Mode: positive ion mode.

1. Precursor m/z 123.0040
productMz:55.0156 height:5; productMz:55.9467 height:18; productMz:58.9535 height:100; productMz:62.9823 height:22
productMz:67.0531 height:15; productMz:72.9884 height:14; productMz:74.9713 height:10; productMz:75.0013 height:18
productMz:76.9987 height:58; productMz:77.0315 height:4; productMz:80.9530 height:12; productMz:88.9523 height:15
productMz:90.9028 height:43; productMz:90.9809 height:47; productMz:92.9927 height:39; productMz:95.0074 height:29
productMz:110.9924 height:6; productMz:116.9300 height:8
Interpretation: Likely inorganic or metal-containing ion. This scan alone may not settle the call. Observed at 18.0 min.

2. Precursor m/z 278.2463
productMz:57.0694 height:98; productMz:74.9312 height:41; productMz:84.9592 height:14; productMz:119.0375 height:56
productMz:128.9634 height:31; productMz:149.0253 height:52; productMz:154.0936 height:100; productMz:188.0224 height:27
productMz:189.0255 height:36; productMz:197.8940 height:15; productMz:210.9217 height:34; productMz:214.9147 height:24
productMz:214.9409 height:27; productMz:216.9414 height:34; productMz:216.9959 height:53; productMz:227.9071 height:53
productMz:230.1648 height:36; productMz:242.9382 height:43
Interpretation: Best ion formula, uncertain: C16H33NNaO+. This ion alone may not settle the call. Some main peaks are unassigned, so the spectrum may be mixed. Observed at 18.0 min.

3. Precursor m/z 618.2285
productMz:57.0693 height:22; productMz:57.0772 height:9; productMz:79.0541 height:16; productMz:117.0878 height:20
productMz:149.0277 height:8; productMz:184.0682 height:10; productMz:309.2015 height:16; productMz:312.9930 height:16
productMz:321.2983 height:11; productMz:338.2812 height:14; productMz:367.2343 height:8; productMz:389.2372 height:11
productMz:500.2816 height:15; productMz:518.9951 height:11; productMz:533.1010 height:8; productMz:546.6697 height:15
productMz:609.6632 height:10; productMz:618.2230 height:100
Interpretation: Formula: undetermined. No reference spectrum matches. Observed at 17.9 min.

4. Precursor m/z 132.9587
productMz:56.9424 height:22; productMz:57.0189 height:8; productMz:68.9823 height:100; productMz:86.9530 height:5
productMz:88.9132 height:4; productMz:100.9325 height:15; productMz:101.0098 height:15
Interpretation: Likely inorganic or metal-containing ion. Observed at 17.9 min.

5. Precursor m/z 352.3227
productMz:55.0181 height:31 assignment:C3H3O+; productMz:57.0688 height:49 assignment:C4H9+; productMz:67.0547 height:66 assignment:C5H7+; productMz:80.0566 height:24
productMz:81.0717 height:60; productMz:83.0847 height:33 assignment:C6H11+; productMz:95.0850 height:54 assignment:C7H11+; productMz:97.1009 height:50 assignment:C7H13+
productMz:107.0865 height:56 assignment:C8H11+; productMz:109.1017 height:100 assignment:C8H13+; productMz:123.0826 height:28; productMz:123.1184 height:42
productMz:135.1195 height:26; productMz:137.0981 height:28; productMz:147.1165 height:44 assignment:C11H15+; productMz:169.1561 height:31
productMz:321.2094 height:21; productMz:335.2931 height:61 assignment:C22H39O2+ loss of NH3
Interpretation: Ion C22H42NO2+, likely [M+NH4]+ of C22H38O2; structure open. Observed at 17.6 min.

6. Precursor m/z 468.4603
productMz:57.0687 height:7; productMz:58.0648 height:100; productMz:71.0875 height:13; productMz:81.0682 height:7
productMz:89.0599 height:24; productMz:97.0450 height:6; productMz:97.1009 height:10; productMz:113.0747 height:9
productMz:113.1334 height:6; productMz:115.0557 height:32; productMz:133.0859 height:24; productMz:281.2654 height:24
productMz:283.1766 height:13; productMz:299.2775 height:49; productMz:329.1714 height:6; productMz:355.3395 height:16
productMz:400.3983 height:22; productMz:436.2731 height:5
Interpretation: Precursor loses C5H8 to 400.3983. Formula: undetermined. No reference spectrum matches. Observed at 17.6 min.

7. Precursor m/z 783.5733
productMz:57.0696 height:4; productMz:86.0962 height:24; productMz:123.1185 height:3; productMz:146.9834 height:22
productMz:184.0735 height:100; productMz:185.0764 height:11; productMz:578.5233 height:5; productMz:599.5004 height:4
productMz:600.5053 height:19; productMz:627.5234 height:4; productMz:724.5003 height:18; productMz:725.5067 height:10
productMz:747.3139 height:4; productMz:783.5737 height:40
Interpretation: Precursor loses C3H9N to 724.5003. Formula: undetermined. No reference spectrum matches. Observed at 18.0 min.

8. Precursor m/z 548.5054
productMz:57.0690 height:10 assignment:C4H9+; productMz:71.0850 height:4 assignment:C5H11+; productMz:85.0286 height:4 assignment:C4H5O2+; productMz:85.1003 height:5 assignment:C6H13+
productMz:89.0597 height:3; productMz:107.0488 height:100 assignment:C7H7O+; productMz:125.1347 height:5; productMz:149.0599 height:87 assignment:C9H9O2+
productMz:150.0622 height:3; productMz:163.1124 height:13 assignment:C11H15O+; productMz:167.0707 height:44 assignment:C9H11O3+; productMz:219.1710 height:3
productMz:321.2117 height:4; productMz:419.3518 height:25 assignment:C27H47O3+; productMz:478.3197 height:4; productMz:481.7749 height:4
productMz:503.3268 height:11; productMz:517.3154 height:4
Interpretation: [M+NH4]+ of C35H62O3; probably Irganox 1076, CCCCCCCCCCCCCCCCCCOC(=O)CCc1cc(C(C)(C)C)c(O)c(C(C)(C)C)c1 or a near isomer. Observed at 17.8 min.
Ranked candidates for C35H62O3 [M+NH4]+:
Irganox 1076, CCCCCCCCCCCCCCCCCCOC(=O)CCc1cc(C(C)(C)C)c(O)c(C(C)(C)C)c1: 80%
none of these: 20%

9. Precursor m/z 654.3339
productMz:57.0682 height:9; productMz:81.0694 height:7 assignment:C6H9+; productMz:86.0981 height:10; productMz:166.0887 height:10
productMz:184.0708 height:6; productMz:337.0265 height:11; productMz:371.2737 height:8 assignment:C28H35+; productMz:393.0854 height:6 assignment:C15H23O8P2+
productMz:498.3813 height:12; productMz:511.3617 height:8; productMz:525.1755 height:7; productMz:581.2433 height:82 assignment:C29H43O8P2+ loss of C4H11N
productMz:582.2532 height:6; productMz:594.6873 height:15; productMz:631.8217 height:8; productMz:634.8207 height:7
productMz:637.3052 height:100 assignment:C33H51O8P2+ loss of NH3; productMz:638.3095 height:11
Interpretation: [M+NH4]+ of C33H50O8P2; best candidate, uncertain: CC(C)(C)c1ccc(OP2(=O)OCC3(CO2)COP(=O)(Oc2ccc(C(C)(C)C)cc2C(C)(C)C)OC3)c(C(C)(C)C)c1. This scan alone may not settle the call. Observed at 17.5 min.
Ranked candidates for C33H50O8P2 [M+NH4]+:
CC(C)(C)c1ccc(OP2(=O)OCC3(CO2)COP(=O)(Oc2ccc(C(C)(C)C)cc2C(C)(C)C)OC3)c(C(C)(C)C)c1: 58%
none of these: 42%

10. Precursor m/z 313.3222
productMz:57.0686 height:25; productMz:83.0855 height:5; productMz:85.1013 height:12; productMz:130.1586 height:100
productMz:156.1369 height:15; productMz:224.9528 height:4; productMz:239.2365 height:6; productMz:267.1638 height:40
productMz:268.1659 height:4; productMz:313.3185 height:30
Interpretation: Formula: undetermined. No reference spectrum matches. Observed at 17.8 min.

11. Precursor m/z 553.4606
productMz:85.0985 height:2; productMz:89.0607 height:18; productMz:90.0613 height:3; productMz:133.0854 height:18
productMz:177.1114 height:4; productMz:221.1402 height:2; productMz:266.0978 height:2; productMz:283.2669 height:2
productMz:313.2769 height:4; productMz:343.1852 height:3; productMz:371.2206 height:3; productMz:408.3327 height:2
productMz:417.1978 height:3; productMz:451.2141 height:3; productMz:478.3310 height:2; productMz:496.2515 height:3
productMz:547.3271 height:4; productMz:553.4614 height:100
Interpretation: Best ion formula, uncertain: C35H62NaO3+. This ion alone may not settle the call. Observed at 17.7 min.

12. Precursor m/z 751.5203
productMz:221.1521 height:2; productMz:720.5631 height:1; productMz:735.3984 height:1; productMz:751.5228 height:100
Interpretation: Best ion formula, uncertain: C37H76NaO13+. This ion alone may not settle the call. Observed at 17.7 min.

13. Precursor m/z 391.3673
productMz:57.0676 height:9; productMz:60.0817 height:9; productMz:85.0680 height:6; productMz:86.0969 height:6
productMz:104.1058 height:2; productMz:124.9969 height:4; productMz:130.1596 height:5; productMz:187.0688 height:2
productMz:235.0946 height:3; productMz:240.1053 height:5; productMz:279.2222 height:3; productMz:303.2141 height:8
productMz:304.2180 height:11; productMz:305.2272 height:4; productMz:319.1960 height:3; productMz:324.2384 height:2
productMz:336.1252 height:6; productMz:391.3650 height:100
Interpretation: Best ion formula, uncertain: C23H48N2NaO+. This ion alone may not settle the call. Observed at 17.7 min.

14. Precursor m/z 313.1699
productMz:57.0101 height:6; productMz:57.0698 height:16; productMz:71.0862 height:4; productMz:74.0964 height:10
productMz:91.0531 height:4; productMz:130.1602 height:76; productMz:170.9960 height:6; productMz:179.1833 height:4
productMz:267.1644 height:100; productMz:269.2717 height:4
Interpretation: Precursor loses CH2O2 to 267.1644. Formula candidates: C14H25N4O2S+ (69% of fragment height). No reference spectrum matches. Observed at 17.8 min.

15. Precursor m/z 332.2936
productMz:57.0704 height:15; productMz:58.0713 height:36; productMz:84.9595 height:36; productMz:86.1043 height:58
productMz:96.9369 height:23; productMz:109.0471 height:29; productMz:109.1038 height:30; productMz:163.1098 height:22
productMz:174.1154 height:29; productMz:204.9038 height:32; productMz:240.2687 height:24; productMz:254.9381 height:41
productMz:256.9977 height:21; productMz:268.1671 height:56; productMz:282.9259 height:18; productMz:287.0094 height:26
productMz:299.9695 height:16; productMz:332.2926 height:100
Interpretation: The ion is C20H39NNaO+. This ion alone may not settle the call. Some main peaks are unassigned, so the spectrum may be mixed. Observed at 18.0 min.

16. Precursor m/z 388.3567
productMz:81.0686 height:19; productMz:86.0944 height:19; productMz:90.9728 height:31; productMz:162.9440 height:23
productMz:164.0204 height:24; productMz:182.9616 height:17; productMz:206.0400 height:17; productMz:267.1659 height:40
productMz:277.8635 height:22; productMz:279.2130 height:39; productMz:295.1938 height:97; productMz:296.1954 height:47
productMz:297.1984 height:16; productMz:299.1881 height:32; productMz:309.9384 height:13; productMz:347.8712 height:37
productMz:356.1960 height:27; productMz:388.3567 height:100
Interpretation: Best ion formula, uncertain: C24H47NNaO+. This ion alone may not settle the call. Some main peaks are unassigned, so the spectrum may be mixed. Observed at 18.0 min.

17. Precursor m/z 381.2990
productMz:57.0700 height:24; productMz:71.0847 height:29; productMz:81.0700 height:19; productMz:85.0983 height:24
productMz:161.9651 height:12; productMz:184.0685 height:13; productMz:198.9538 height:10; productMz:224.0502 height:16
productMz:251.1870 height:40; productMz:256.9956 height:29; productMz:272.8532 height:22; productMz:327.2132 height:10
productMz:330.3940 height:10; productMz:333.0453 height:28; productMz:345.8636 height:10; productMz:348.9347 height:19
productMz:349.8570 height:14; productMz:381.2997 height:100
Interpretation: Best ion formula, uncertain: C21H42NaO4+. This spectrum alone may not be enough to confirm it. Some main peaks are unassigned, so the spectrum may be mixed. Observed at 18.0 min.

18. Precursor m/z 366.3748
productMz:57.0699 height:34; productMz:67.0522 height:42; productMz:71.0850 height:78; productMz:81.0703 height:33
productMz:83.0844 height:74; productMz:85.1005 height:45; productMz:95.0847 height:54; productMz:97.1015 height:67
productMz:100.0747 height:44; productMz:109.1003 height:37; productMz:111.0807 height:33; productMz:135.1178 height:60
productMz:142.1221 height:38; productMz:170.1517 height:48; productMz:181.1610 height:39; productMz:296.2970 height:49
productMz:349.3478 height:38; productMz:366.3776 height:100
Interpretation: Precursor loses NH3 to 349.3478. Formula: undetermined. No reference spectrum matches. Observed at 17.9 min.

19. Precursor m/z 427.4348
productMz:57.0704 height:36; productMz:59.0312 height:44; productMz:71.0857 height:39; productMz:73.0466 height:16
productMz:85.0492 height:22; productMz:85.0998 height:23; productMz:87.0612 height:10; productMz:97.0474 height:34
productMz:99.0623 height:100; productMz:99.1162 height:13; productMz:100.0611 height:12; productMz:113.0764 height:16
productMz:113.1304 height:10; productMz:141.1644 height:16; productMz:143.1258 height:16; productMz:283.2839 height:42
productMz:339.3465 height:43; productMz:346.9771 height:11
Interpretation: Formula: undetermined. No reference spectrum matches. Observed at 17.7 min.

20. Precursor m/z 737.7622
productMz:184.0734 height:23; productMz:185.0771 height:8; productMz:186.0781 height:9; productMz:187.0807 height:3
productMz:369.3857 height:100 assignment:C23H49N2O+; productMz:370.3878 height:11
Interpretation: Best ion formula, uncertain: C46H97N4O2+. Observed at 17.7 min.

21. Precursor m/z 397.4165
productMz:57.0699 height:5 assignment:C4H9+; productMz:71.0852 height:4 assignment:C5H11+; productMz:85.0990 height:2; productMz:184.0738 height:1
productMz:186.2223 height:43 assignment:C12H28N+; productMz:187.2219 height:2; productMz:397.4158 height:100 assignment:C25H53N2O+ precursor
Interpretation: Ion C25H53N2O+, likely [M+H]+ of C25H52N2O; structure open. This scan alone may not settle the call. Observed at 17.6 min.
Ranked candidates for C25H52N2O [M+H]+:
1,3-didodecylurea, CCCCCCCCCCCCNC(=O)NCCCCCCCCCCCC: 44%
none of these: 56%

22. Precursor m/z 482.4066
productMz:57.0704 height:4 assignment:C4H9+; productMz:58.0639 height:4; productMz:74.0594 height:5; productMz:89.0599 height:100
productMz:99.1158 height:5 assignment:C7H15+; productMz:133.0860 height:64; productMz:151.0933 height:5; productMz:159.0816 height:6 assignment:C11H11O+
productMz:177.1106 height:15; productMz:195.1219 height:11 assignment:C8H19O5+; productMz:214.2511 height:7; productMz:215.2542 height:11
productMz:239.1498 height:5 assignment:C10H23O6+; productMz:243.2872 height:6; productMz:283.1767 height:51 assignment:C12H27O7+; productMz:284.1761 height:5
productMz:451.1638 height:6
Interpretation: Ion C25H56NO7+, likely [M+NH4]+ of C25H52O7; structure open. Observed at 17.7 min.
Ranked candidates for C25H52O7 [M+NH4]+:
CCCCCCCCCCCCCOCCOCCOCCOCCOCCOCCO: 27%
CCCCCCCCCCCC(C)OCCOCCOCCOCCOCCOCCO (in silico): 8%
none of these: 65%

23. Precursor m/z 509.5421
productMz:57.0697 height:3 assignment:C4H9+; productMz:71.0864 height:11 assignment:C5H11+; productMz:85.1020 height:2 assignment:C6H13+; productMz:89.0605 height:10
productMz:97.0974 height:2; productMz:99.1165 height:8 assignment:C7H15+; productMz:133.0823 height:2; productMz:214.2538 height:10 assignment:C14H32N+
productMz:242.2828 height:4 assignment:C16H36N+; productMz:264.2682 height:4 assignment:C18H34N+; productMz:269.2932 height:2; productMz:270.3169 height:3 assignment:C18H40N+
productMz:298.3472 height:4 assignment:C20H44N+; productMz:354.2208 height:2; productMz:413.8399 height:3; productMz:462.2864 height:2
productMz:478.3319 height:2; productMz:509.5397 height:100 assignment:C33H69N2O+ precursor
Interpretation: Best ion formula, uncertain: C33H69N2O+. Observed at 17.5 min.
Ranked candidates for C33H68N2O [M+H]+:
1-octadecyl-3-tetradecylurea, CCCCCCCCCCCCCCCCCCNC(=O)NCCCCCCCCCCCCCC: 10%
none of these: 90%

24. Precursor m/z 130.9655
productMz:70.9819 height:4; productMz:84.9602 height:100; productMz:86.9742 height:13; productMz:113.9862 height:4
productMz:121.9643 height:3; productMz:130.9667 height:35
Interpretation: Likely inorganic or metal-containing ion. This scan alone may not settle the call. Observed at 18.0 min.

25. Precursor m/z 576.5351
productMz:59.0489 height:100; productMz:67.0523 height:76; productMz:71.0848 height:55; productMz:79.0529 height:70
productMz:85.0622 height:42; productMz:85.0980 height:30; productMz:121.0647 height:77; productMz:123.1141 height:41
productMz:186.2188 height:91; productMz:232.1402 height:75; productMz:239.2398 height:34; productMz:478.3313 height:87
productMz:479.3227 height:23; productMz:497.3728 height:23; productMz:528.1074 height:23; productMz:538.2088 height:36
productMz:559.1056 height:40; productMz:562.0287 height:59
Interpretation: Formula: undetermined. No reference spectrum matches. Observed at 17.9 min.

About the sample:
Organism: Mus musculus
Mass spectrometer: 6545 Q-TOF LC/MS
Study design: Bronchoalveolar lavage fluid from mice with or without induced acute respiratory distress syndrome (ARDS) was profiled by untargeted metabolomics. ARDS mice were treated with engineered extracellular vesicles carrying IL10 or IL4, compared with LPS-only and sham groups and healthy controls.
Material: bronchoalveolar lavage fluid
Health: ARDS model
Extract: chloroform-methanol-water (1:3:1)
Treatment: LPS ARDS plus IL4 engineered EVs
Latitude and longitude as deposited: 40.00 N, 83.02 W
Dataset: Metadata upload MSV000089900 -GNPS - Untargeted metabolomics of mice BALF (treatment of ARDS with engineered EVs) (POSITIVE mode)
